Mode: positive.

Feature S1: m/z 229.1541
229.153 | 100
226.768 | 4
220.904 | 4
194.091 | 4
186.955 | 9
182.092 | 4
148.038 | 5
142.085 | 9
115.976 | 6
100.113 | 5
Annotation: Composition C11H21N2O3+; not identified further. This scan alone may not settle the call. tR 0.5 min.

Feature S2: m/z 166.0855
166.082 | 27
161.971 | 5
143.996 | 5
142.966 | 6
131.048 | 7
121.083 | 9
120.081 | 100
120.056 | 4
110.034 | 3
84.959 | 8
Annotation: Ion formula probably C9H12NO2+. This scan alone may not settle the call. Confidence 0.74. tR 0.6 min.
Possible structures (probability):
- 0.30 Cinnamic acid, O=C(O)C=Cc1ccccc1 as [M+NH4]+
- 0.03 Phenylalanine, NC(Cc1ccccc1)C(=O)O as [M+H]+
- 0.67 none of these
Fragment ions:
- m/z 120.081 C8H10N+
- m/z 131.048 C9H7O+

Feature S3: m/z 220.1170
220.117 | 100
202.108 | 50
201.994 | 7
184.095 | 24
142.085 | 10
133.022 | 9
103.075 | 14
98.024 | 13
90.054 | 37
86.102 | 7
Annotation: C9H18NO5+; most likely C9H17NO5 as [M+H]+. No structure assigned. tR 0.9 min.

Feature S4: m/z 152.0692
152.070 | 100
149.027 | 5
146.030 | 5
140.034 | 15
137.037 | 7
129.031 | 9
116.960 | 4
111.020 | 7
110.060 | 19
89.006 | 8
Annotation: By mass alone: 110.060 C6H8NO+. No confident formula. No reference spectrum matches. tR 0.9 min.

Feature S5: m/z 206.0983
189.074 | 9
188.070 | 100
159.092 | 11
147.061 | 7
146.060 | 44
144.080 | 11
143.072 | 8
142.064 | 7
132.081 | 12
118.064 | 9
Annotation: By mass alone: 144.080 C10H10N+. No confident formula. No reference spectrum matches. tR 1.5 min.

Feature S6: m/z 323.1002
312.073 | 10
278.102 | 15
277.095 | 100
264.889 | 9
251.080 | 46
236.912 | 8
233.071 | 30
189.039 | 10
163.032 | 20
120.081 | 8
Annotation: Reads as metal adduct ion. Confidence 0.51. tR 1.7 min.

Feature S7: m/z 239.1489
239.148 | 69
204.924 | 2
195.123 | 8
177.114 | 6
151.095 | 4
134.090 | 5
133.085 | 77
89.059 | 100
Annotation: [M+H]+ of C10H22O6, probably pentaethylene glycol, OCCOCCOCCOCCOCCO. Class: Organooxygen compounds. This scan alone may not settle the call. Confidence 0.86. tR 1.7 min.
Possible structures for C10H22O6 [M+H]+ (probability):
- 0.86 pentaethylene glycol, OCCOCCOCCOCCOCCO
- 0.14 none of these
Fragment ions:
- m/z 89.059 C4H9O2+ from *CCOCCO
- m/z 133.085 C6H13O3+ from *CCOCCOCCO
- m/z 151.095 C6H15O4+ from *OCCOCCOCCO
- m/z 239.148 precursor

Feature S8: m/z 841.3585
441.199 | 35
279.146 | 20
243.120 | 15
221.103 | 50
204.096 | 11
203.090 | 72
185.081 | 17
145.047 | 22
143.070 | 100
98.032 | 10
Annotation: By mass alone: 143.070 C7H11O3+. No confident formula. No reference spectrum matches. tR 1.9 min.

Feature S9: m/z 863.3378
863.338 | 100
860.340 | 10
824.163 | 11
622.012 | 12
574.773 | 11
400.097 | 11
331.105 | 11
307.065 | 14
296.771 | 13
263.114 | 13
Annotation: Ion formula probably C33H60NaO24+. Another ion of the same compound would help confirm this. tR 1.9 min.

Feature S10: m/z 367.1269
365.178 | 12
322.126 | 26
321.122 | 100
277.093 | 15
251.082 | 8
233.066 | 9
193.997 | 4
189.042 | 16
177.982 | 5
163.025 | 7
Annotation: Ion formula probably C18H18F3N2O3+. This scan alone may not settle the call. tR 2.1 min.

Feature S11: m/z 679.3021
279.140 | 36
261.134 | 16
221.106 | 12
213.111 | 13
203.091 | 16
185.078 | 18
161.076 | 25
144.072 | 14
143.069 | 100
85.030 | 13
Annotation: Ion formula probably C27H51O19+. This scan alone may not settle the call. tR 2.1 min.

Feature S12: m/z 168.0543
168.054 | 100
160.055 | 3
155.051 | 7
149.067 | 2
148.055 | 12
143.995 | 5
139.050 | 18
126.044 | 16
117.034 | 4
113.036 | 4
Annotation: Neutral losses: C2H2O to 126.044. By mass alone: 139.050 C6H7N2O2+. No confident formula. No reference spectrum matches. tR 2.1 min.

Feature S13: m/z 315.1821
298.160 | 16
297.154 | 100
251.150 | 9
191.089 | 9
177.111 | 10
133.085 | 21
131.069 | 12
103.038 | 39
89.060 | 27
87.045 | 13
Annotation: Reads as magnesium adduct ion (MgC15H31O3S+). Confidence 0.50. tR 2.1 min.

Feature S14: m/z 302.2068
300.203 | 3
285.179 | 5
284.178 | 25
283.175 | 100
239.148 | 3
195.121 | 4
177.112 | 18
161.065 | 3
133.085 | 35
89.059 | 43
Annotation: Reads as magnesium adduct ion (MgC16H31O2Na+). Confidence 0.53. tR 2.1 min.

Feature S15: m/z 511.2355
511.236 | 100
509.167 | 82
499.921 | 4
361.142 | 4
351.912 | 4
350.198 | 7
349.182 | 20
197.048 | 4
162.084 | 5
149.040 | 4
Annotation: Ion formula probably C20H40NaO13+. Another ion of the same compound would help confirm this. tR 2.2 min.

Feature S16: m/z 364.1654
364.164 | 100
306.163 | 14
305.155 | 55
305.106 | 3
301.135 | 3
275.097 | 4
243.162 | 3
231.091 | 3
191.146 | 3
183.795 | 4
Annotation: Ion formula probably C21H22N3O3+. This scan alone may not settle the call. tR 2.4 min.

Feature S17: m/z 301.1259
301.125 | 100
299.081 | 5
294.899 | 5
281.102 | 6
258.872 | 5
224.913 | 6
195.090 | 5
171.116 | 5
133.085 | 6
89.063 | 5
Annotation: Composition C12H22NaO7+; not identified further. Another ion of the same compound would help confirm this. tR 2.4 min.

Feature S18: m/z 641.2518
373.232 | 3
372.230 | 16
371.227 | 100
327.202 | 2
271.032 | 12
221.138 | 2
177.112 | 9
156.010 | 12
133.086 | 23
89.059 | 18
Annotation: By mass alone: 133.086 C6H13O3+, 89.059 C4H9O2+. Possible markers: 133.086 (polyethylene glycol unit), 89.059 (polyethylene glycol unit). No confident formula. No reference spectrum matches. tR 2.5 min.

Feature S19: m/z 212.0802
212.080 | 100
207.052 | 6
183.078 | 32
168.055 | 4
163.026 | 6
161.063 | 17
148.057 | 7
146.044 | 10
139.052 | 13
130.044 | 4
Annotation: By mass alone: 168.055 C10H6N3+, 146.044 C5H8NO4+. No confident formula. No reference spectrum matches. tR 2.5 min.

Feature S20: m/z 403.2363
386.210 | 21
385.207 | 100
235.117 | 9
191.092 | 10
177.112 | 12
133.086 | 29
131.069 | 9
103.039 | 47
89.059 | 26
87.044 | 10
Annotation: Reads as magnesium adduct ion (MgC14H36N4O6Na+). Confidence 0.73. tR 2.5 min.

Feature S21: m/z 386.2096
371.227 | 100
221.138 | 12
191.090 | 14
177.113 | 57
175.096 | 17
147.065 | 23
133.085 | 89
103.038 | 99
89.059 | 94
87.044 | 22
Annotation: Reads as magnesium adduct ion (MgC13H34N2O9+). Confidence 0.74. tR 2.5 min.

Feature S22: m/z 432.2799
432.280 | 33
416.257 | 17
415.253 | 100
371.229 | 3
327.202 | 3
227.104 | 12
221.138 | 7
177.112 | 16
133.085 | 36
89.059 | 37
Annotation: [M+NH4]+ of C18H38O10, probably Nonaethylene glycol, OCCOCCOCCOCCOCCOCCOCCOCCOCCO. Class: Organooxygen compounds. Confidence 0.87. tR 2.6 min.
Possible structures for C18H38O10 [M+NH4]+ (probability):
- 0.87 Nonaethylene glycol, OCCOCCOCCOCCOCCOCCOCCOCCOCCO
- 0.13 none of these
Fragment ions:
- m/z 89.059 C4H9O2+ from *CCOCCO
- m/z 133.085 C6H13O3+ from *CCOCCOCCO
- m/z 177.112 C8H17O4+ from *CCOCCOCCOCCO
- m/z 415.253 C18H39O10+
- m/z 432.280 precursor

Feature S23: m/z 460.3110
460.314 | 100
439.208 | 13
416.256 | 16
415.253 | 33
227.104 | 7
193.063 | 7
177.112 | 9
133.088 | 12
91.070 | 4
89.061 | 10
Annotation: Neutral losses: C2H7N to 415.253. No confident formula. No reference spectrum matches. tR 2.6 min.

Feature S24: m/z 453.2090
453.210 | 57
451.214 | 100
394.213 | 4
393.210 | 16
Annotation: Composition C18H38KO10+; not identified further. Another ion of the same compound would help confirm this. Much of the strong signal is not assigned to this ion. tR 2.6 min.

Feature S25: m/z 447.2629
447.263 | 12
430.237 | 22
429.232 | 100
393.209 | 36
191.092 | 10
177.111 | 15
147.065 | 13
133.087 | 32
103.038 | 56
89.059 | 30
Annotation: By mass alone: 147.065 C6H11O4+, 103.038 C4H7O3+, 89.059 C4H9O2+. Possible markers: 89.059 (polyethylene glycol unit). No confident formula. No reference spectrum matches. tR 2.6 min.

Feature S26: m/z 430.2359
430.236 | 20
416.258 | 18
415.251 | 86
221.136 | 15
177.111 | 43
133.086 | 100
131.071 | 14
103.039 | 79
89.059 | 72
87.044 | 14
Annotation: By mass alone: 133.086 C6H13O3+, 103.039 C4H7O3+, 89.059 C4H9O2+, 87.044 C4H7O2+. Possible markers: 133.086 (polyethylene glycol unit), 89.059 (polyethylene glycol unit). No confident formula. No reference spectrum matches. tR 2.6 min.

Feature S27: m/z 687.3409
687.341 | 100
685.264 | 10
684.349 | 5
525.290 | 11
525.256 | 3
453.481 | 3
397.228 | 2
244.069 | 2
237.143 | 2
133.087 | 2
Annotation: Ion formula probably C28H56NaO17+. This scan alone may not settle the call. tR 2.6 min.

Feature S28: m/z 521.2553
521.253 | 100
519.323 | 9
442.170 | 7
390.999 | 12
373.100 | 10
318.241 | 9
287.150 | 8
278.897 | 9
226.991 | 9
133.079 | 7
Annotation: Ion formula probably C22H42NaO12+. Another ion of the same compound would help confirm this. tR 2.7 min.

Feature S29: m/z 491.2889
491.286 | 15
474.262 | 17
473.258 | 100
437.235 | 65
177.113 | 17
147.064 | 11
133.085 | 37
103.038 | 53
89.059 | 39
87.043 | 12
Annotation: By mass alone: 133.085 C6H13O3+, 103.038 C4H7O3+, 89.059 C4H9O2+. Possible markers: 133.085 (polyethylene glycol unit), 89.059 (polyethylene glycol unit). No confident formula. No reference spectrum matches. tR 2.7 min.

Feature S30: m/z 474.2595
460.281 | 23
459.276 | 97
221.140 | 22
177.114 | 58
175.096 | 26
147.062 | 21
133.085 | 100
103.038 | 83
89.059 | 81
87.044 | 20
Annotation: By mass alone: 133.085 C6H13O3+, 103.038 C4H7O3+, 89.059 C4H9O2+, 87.044 C4H7O2+. Possible markers: 133.085 (polyethylene glycol unit), 89.059 (polyethylene glycol unit). No confident formula. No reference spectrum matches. tR 2.7 min.

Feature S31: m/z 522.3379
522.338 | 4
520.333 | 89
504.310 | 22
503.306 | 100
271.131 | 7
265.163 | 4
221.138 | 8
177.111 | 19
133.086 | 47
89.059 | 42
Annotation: By mass alone: 133.086 C6H13O3+, 89.059 C4H9O2+. Possible markers: 133.086 (polyethylene glycol unit), 89.059 (polyethylene glycol unit). No confident formula. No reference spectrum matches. tR 2.8 min.

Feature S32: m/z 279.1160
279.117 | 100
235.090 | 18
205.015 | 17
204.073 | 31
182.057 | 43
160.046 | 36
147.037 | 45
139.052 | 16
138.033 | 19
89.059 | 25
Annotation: By mass alone: 89.059 C4H9O2+. Possible markers: 89.059 (polyethylene glycol unit). No confident formula. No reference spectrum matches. tR 2.8 min.

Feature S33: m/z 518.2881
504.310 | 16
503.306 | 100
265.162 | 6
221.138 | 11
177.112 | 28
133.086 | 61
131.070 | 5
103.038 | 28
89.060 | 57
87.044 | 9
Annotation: By mass alone: 133.086 C6H13O3+, 131.070 C6H11O3+, 103.038 C4H7O3+, 89.060 C4H9O2+, 87.044 C4H7O2+. Possible markers: 133.086 (polyethylene glycol unit), 89.060 (polyethylene glycol unit). No confident formula. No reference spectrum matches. tR 2.8 min.

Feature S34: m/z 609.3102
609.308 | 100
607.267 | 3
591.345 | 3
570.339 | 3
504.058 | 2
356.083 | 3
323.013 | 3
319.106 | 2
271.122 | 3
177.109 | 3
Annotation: Ion formula probably C26H50NaO14+. Another ion of the same compound would help confirm this. tR 2.8 min.

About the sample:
Sample origin: Homo sapiens
Acquired on: maXis impact HD
Study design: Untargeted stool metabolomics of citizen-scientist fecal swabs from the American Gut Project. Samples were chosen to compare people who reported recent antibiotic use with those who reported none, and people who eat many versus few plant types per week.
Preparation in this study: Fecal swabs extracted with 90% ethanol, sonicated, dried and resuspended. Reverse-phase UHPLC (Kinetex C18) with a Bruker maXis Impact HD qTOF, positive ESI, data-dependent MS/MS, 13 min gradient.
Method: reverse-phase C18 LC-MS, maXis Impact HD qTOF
Extract: 90% ethanol-water
Material: stool (fecal swab)
Data set: American Gut Phase 1 - Metabolomics
MassIVE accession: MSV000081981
